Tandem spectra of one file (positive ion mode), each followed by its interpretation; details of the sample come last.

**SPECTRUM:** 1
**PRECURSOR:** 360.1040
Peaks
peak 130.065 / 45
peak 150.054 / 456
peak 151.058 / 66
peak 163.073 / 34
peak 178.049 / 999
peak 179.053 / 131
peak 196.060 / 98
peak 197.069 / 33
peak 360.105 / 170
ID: The ion is C16H19NNaO7+. Another ion of the same compound would help confirm this. RT 184 s.

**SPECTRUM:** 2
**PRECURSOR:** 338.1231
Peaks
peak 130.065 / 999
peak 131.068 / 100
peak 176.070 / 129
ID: Tentatively 1-DL-(Indole-3-acetyl)-myo-inositol, O=C(Cc1c[nH]c2ccccc12)OC1C(O)C(O)C(O)C(O)C1O or a related isomer (C16H19NO7, [M+H]+). RT 187 s.
Peak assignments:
- 130.065: C9H8N+
- 176.070: C10H10NO2+
Structure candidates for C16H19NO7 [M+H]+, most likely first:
- 1-DL-(Indole-3-acetyl)-myo-inositol, O=C(Cc1c[nH]c2ccccc12)OC1C(O)C(O)C(O)C(O)C1O: 0.18
- Iaa-glucose, O=C(Cc1c[nH]c2ccccc12)OC1OC(CO)C(O)C(O)C1O: 0.15
- not listed: 0.67

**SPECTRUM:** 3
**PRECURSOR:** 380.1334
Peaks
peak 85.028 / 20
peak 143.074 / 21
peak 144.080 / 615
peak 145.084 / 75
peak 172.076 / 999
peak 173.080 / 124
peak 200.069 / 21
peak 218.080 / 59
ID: Likely formula C18H21NO8 ([M+H]+, ion C18H22NO8+). RT 188 s.
Peak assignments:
- 144.080: C10H10N+
- 172.076: C11H10NO+
- 218.080: C12H12NO3+

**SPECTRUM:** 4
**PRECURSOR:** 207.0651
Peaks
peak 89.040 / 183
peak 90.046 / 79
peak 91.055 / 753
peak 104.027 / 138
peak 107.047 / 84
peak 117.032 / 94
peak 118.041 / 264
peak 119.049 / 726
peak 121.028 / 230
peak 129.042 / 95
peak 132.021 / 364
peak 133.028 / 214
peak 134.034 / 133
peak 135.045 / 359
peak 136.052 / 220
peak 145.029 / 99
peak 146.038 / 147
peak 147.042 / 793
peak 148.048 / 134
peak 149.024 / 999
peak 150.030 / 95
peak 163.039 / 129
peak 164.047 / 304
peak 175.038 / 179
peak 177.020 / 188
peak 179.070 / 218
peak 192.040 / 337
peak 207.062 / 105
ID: Likely Sinapic acid, COc1cc(C=CC(=O)O)cc(OC)c1O or a close isomer (C11H12O5, [M+H-H2O]+). Likely class: Cinnamic acids and derivatives. RT 189 s.
Peak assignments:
- 118.041: C8H6O+•
- 119.049: C8H7O+ loss of C3H4O3
- 121.028: C7H5O2+ loss of C4H6O2
- 133.028: C8H5O2+ loss of C3H6O2
- 135.045: C8H7O2+ loss of C3H4O2
- 136.052: C8H8O2+•
- 145.029: C9H5O2+ loss of C2H6O2
- 149.024: C8H5O3+ loss of C3H6O
- 163.039: C9H7O3+ loss of C2H4O
- 164.047: C9H8O3+•
- 175.038: C10H7O3+ loss of CH4O
- 179.070: C10H11O3+ loss of CO
Structure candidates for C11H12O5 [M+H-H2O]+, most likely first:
- Sinapic acid, COc1cc(C=CC(=O)O)cc(OC)c1O: 0.41
- not listed: 0.59

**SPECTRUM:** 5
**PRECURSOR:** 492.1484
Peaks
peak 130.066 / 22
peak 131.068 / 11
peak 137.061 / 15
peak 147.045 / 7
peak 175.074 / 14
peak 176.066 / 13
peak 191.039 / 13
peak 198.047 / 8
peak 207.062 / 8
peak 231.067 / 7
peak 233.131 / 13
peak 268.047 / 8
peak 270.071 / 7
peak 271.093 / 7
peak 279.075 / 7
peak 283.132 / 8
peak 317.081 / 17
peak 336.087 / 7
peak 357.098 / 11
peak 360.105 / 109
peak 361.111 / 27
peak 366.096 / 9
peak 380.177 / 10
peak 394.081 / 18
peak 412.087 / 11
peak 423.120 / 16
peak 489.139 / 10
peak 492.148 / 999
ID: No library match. No formula scored well. Losses from the precursor: C5H8O4 to 360.105. Low-mass fragments fit 137.061 C8H9O2+. RT 190 s.

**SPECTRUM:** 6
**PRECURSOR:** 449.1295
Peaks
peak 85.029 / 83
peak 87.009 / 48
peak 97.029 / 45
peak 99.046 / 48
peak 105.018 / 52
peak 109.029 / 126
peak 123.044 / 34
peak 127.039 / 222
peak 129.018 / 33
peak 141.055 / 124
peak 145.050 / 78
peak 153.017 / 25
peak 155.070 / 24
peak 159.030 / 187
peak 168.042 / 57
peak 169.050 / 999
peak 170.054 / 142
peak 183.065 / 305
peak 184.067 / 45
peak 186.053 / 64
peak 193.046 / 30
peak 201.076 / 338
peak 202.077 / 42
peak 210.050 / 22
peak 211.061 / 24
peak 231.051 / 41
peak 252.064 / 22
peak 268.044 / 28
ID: Ion formula probably C18H25O13+. RT 190 s.
Peak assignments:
- 87.009: C3H3O3+
- 97.029: C5H5O2+
- 105.018: C3H5O4+
- 109.029: C6H5O2+
- 127.039: C6H7O3+
- 141.055: C7H9O3+
- 145.050: C6H9O4+
- 159.030: C6H7O5+
- 169.050: C8H9O4+
- 183.065: C9H11O4+
- 201.076: C9H13O5+
- 231.051: C9H11O7+

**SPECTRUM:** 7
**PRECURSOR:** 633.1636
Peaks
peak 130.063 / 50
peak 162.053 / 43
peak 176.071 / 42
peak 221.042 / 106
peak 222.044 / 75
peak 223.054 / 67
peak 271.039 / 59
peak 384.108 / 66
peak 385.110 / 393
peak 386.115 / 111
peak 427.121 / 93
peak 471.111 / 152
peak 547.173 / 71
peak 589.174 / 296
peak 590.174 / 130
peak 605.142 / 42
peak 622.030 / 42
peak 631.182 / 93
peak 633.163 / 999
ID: Ion formula probably C24H34NaO18+. Another ion of the same compound would help confirm this. RT 192 s.
Peak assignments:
- 221.042: C9H10NaO5+
- 385.110: C15H22NaO10+
- 427.121: C17H24NaO11+
- 471.111: C18H24NaO13+
- 589.174: C23H34NaO16+ loss of CO2
- 633.163: C24H34NaO18+ precursor

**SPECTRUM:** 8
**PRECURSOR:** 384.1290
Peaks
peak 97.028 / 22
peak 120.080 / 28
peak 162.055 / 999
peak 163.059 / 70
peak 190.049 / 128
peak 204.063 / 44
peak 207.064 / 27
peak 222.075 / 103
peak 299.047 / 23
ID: Likely formula C17H21NO9 ([M+H]+, ion C17H22NO9+). RT 193 s.
Peak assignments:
- 162.055: C9H8NO2+
- 190.049: C10H8NO3+
- 222.075: C11H12NO4+

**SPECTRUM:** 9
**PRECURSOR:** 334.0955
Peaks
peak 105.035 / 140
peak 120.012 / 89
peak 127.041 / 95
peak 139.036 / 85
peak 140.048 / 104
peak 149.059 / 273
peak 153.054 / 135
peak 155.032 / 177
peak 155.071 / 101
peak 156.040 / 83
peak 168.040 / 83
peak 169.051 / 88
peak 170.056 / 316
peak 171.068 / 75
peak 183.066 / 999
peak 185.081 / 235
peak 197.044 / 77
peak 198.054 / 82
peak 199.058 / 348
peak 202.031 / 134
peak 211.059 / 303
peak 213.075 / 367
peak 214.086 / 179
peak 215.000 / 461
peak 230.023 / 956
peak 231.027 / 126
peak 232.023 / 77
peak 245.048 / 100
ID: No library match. No formula scored well. Low-mass fragments fit 168.040 C6H6N3O3+, 155.071 C8H11O3+. RT 198 s.

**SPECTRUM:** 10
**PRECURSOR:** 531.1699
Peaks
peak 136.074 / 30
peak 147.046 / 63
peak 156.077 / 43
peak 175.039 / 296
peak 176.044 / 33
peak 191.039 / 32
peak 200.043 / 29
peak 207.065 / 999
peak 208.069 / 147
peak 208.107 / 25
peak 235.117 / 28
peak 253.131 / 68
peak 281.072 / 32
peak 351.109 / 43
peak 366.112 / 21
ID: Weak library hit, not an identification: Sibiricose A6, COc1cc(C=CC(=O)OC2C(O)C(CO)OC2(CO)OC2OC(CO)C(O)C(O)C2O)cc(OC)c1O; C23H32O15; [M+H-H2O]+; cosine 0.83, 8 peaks. No formula scored well. Losses from the precursor: C12H20O10 to 207.065. RT 202 s.

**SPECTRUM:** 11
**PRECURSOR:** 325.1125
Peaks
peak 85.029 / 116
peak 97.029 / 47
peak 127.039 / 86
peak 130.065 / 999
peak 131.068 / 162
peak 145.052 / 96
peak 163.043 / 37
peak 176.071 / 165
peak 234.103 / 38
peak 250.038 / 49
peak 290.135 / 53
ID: Ion formula probably C12H21O10+. Another ion of the same compound would help confirm this. Some main peaks are unassigned, so the spectrum may be mixed. RT 204 s.

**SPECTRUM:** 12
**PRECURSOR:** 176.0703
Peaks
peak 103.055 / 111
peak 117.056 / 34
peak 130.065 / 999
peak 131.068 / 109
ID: Likely Indole-3-acetic acid, O=C(O)Cc1c[nH]c2ccccc12 (C10H9NO2, [M+H]+). Likely class: Indoles and derivatives. RT 206 s.
Peak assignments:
- 103.055: C8H7+ loss of C2H3NO2
- 130.065: C9H8N+ indolylmethyl (quinolinium)
Structure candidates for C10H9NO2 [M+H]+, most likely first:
- Indole-3-acetic acid, O=C(O)Cc1c[nH]c2ccccc12: 0.71
- not listed: 0.29

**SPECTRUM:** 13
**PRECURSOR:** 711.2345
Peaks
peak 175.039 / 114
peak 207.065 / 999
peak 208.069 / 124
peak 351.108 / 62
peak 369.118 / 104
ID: Tentatively COc1cc(C=CC(=O)OC2C(O)C(CO)OC2(CO)OC2OC(CO)C(O)C(OC3OC(CO)C(O)C(O)C3O)C2O)cc(OC)c1O or a related isomer (C29H42O20, [M+H]+). RT 208 s.
Peak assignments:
- 175.039: C10H7O3+
- 207.065: C11H11O4+
- 351.108: C17H19O8+
- 369.118: C17H21O9+
Structure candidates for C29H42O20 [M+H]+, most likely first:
- COc1cc(C=CC(=O)OCC2OC(OC3(CO)OC(CO)C(O)C3O)C(O)C(O)C2OC2OC(CO)C(O)C(O)C2O)cc(OC)c1O: 0.16
- COc1cc(C=CC(=O)OCC2OC(OC3(CO)OC(CO)C(O)C3O)C(O)C(OC3OC(CO)C(O)C(O)C3O)C2O)cc(OC)c1O: 0.09
- COc1cc(C=CC(=O)OC2C(O)C(CO)OC2(CO)OC2OC(CO)C(OC3OC(CO)C(O)C(O)C3O)C(O)C2O)cc(OC)c1O: 0.05
- COc1cc(C=CC(=O)OC2C(O)C(CO)OC2(CO)OC2OC(CO)C(O)C(OC3OC(CO)C(O)C(O)C3O)C2O)cc(OC)c1O: 0.03
- not listed: 0.67

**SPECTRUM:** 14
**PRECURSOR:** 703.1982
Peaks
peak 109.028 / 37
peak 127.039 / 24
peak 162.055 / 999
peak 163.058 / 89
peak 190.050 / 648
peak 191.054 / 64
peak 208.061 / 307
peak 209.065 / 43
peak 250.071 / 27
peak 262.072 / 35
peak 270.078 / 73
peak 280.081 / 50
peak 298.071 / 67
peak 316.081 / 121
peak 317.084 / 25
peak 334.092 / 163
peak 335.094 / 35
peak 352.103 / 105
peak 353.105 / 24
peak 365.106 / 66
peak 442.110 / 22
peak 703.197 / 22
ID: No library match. Candidate ion formulas, none certain: C32H35N2O16+ (91% of fragment height); C29H39N2O16S+ (100% of fragment height). RT 216 s.

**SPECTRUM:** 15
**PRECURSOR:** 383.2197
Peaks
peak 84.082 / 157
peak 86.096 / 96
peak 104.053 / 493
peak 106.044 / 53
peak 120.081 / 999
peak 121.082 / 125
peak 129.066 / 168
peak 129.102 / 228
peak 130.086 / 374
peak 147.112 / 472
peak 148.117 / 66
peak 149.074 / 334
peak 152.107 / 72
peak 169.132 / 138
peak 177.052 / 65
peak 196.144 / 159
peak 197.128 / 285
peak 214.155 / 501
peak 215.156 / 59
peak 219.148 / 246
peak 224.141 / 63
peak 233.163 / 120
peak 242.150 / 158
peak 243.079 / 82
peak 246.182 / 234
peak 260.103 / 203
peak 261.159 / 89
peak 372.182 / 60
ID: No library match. No formula scored well. Low-mass fragments fit 152.107 C9H14NO+, 129.066 C5H9N2O2+, 120.081 C8H10N+, 86.096 C5H12N+. RT 222 s.

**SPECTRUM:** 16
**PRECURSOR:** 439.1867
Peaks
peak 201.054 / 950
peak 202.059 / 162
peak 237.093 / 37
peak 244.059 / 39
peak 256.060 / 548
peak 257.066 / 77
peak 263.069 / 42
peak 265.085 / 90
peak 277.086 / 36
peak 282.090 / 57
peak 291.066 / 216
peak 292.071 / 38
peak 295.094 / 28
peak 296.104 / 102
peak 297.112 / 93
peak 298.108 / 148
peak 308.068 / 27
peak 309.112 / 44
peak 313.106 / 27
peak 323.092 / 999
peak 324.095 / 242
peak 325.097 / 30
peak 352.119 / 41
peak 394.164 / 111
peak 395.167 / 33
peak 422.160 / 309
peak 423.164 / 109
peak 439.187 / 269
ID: Likely formula C24H26N2O6 ([M+H]+, ion C24H27N2O6+). RT 226 s.
Peak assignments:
- 201.054: C12H9O3+
- 256.060: C14H10NO4+
- 265.085: C17H13O3+
- 291.066: C18H11O4+
- 296.104: C18H16O4+•
- 297.112: C18H17O4+
- 298.108: C17H16NO4+
- 309.112: C19H17O4+
- 323.092: C19H15O5+
- 352.119: C20H18NO5+ loss of C4H9NO
- 394.164: C23H24NO5+ loss of CH3NO
- 422.160: C24H24NO6+ loss of NH3
- 439.187: C24H27N2O6+ precursor

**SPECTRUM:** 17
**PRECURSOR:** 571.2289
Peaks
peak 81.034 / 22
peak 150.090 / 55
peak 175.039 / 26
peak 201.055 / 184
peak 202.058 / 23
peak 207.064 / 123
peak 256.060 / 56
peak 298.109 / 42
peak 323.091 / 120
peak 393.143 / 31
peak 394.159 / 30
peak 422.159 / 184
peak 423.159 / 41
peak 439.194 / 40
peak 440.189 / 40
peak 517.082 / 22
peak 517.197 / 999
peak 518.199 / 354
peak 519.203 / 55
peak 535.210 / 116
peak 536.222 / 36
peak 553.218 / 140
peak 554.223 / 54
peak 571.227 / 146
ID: Ion formula probably C28H32N6NaO6+. Another ion of the same compound would help confirm this. RT 227 s.
Peak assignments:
- 201.055: C12H9O3+
- 439.194: C21H28N4NaO5+
- 440.189: C20H27N5NaO5+
- 553.218: C28H30N6NaO5+ loss of H2O
- 571.227: C28H32N6NaO6+ precursor

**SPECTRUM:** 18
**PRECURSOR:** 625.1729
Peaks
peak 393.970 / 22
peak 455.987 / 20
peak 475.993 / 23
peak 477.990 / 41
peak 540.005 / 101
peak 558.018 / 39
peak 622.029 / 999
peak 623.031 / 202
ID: The ion is C28H33O16+. Some main peaks are unassigned, so the spectrum may be mixed. RT 228 s.

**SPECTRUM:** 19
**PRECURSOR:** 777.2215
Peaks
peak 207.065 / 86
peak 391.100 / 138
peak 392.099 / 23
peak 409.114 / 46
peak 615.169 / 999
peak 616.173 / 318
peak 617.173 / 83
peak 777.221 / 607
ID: Tentatively COc1cc(C=CC(=O)OCC2OC(OC3(CO)OC(COC(=O)C=Cc4cc(OC)c(O)c(OC)c4)C(O)C3O)C(O)C(O)C2O)cc(OC)c1O or a related isomer (C34H42O19, [M+Na]+). Likely class: Cinnamic acids and derivatives. RT 230 s.
Peak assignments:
- 207.065: C11H11O4+
- 409.114: C19H21O10+
- 615.169: C28H32NaO14+
- 777.221: C34H42NaO19+ precursor
Structure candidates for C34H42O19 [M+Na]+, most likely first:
- 3',6-Disinapoylsucrose, COc1cc(C=CC(=O)OCC2OC(OC3(CO)OC(CO)C(O)C3OC(=O)C=Cc3cc(OC)c(O)c(OC)c3)C(O)C(O)C2O)cc(OC)c1O: 0.06
- COc1cc(C=CC(=O)OCC2OC(OC3(CO)OC(COC(=O)C=Cc4cc(OC)c(O)c(OC)c4)C(O)C3O)C(O)C(O)C2O)cc(OC)c1O: 0.04
- COc1cc(C=CC(=O)OCC2OC(OC3(CO)OC(CO)C(O)C3OC(=O)C=Cc3ccc(OC)c(O)c3OC)C(O)C(O)C2O)cc(OC)c1O: 0.03
- not listed: 0.87

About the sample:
Source given for the study: food metagenome
Mass spectrometer: maXis
Study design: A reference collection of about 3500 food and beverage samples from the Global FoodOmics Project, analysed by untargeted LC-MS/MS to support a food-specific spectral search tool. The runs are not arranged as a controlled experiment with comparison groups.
Preparation in this study: Ethanol extraction of food and beverage samples; C18 reversed-phase UHPLC; Bruker maXis Impact Q-TOF; positive polarity LC-MS/MS with ramped collision energies.
Material: food and beverage
Method: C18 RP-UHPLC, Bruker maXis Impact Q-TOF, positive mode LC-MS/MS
Extract: ethanol
Dataset: Global Foodomics dataset 3500
